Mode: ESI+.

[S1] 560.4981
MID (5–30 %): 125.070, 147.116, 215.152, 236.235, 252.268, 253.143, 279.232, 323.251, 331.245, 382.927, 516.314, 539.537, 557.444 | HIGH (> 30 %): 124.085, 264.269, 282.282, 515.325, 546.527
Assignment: Fragments with one fitting formula: 147.116 C11H15+, 125.070 C6H9N2O+. No confident formula. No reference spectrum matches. Retention time: 595 s.

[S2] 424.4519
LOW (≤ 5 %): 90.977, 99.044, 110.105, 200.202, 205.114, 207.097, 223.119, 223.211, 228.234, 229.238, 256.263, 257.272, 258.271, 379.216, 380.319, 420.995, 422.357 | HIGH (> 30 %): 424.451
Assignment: Best ion formula, uncertain: C28H58NO+. A better scan would help confirm this. Retention time: 598 s.

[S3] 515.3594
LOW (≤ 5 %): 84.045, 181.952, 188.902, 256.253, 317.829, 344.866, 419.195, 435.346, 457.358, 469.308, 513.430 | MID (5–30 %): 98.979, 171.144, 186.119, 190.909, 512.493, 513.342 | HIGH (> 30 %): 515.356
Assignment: Best ion formula, uncertain: C28H51O8+. A better scan would help confirm this. Retention time: 599 s.

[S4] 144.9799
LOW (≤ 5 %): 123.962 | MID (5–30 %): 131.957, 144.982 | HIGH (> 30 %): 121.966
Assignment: Likely inorganic or metal-containing ion. A better scan would help confirm this. Retention time: 601 s.

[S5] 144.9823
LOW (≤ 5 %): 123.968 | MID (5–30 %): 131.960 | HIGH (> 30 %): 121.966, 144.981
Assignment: Likely inorganic or metal-containing ion. Retention time: 603 s.

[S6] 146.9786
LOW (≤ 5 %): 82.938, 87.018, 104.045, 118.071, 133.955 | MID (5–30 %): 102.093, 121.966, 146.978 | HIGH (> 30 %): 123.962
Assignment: Likely inorganic or metal-containing ion. Retention time: 604 s.

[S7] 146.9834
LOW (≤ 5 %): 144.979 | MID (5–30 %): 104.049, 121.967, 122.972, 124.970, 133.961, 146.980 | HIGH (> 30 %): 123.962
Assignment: Likely inorganic or metal-containing ion. A better scan would help confirm this. Retention time: 610 s.

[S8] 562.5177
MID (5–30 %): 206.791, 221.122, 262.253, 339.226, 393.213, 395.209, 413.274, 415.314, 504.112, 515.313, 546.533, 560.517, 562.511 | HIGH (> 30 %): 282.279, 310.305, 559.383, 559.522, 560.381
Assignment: Composition C36H68NO3+; not identified further. A better scan would help confirm this. Retention time: 611 s.

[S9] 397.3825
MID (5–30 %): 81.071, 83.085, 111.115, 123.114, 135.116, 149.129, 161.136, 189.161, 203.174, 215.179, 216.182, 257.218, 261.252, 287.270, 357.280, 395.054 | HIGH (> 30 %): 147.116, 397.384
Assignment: Fragments with one fitting formula: 147.116 C11H15+, 135.116 C10H15+, 83.085 C6H11+. No confident formula. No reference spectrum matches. Retention time: 614 s.

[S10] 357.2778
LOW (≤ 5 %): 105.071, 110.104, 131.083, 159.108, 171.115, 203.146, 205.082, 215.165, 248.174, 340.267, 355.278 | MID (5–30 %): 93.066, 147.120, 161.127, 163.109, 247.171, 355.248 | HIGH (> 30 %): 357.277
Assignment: Composition C24H37O2+; not identified further. A better scan would help confirm this. Retention time: 615 s.

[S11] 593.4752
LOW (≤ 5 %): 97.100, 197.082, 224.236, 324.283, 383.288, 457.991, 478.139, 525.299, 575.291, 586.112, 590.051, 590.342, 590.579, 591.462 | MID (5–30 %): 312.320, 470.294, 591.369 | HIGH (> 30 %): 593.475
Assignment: Best ion formula, uncertain: C36H65O6+. A better scan would help confirm this. Retention time: 616 s.

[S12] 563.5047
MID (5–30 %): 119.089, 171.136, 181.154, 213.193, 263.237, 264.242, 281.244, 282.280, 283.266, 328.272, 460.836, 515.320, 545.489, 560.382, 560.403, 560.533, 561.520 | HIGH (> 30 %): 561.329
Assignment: Composition C36H67O4+; not identified further. A better scan would help confirm this. Some main peaks are unassigned, so the spectrum may be mixed. Retention time: 618 s.

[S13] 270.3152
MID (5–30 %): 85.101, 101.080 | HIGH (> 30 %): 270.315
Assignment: Composition C18H40N+; not identified further. A better scan would help confirm this. Retention time: 619 s.
Assigned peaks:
  85.101 = C6H13+
  270.315 = C18H40N+ (precursor)

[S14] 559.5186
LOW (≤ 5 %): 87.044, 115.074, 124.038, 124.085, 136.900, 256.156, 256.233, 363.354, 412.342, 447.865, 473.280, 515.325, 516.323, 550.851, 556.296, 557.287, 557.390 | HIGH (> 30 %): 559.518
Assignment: Best ion formula, uncertain: C34H68N2NaO2+. This ion alone may not settle the call. Retention time: 626 s.

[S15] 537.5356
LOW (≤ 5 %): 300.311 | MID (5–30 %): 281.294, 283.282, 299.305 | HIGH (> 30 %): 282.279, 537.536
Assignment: Tentatively N-[2-(hexadecanoylamino)ethyl]hexadecanamide, CCCCCCCCCCCCCCCC(=O)NCCNC(=O)CCCCCCCCCCCCCCC or a related isomer (C34H68N2O2, [M+H]+). Retention time: 627 s.
Ranked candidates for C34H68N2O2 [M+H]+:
  N-[2-(hexadecanoylamino)ethyl]hexadecanamide, CCCCCCCCCCCCCCCC(=O)NCCNC(=O)CCCCCCCCCCCCCCC, p=0.68
  something else, p=0.32
Assigned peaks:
  281.294 = C18H37N2+
  282.279 = C18H36NO+
  299.305 = C18H39N2O+
  537.536 = C34H69N2O2+ (precursor)

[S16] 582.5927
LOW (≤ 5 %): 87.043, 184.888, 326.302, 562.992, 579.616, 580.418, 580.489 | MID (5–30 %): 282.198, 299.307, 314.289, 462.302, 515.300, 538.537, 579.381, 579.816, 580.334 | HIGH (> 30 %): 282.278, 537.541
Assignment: Best ion formula, uncertain: C36H76N3O2+. A better scan would help confirm this. Some main peaks are unassigned, so the spectrum may be mixed. Retention time: 630 s.

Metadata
Source: Homo sapiens
Mass spectrometer: maXis
Study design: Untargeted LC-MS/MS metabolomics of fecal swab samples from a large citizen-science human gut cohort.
Clinical group: healthy
Extract: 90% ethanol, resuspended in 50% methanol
Material: feces
Title: AmericanGut3K dataset
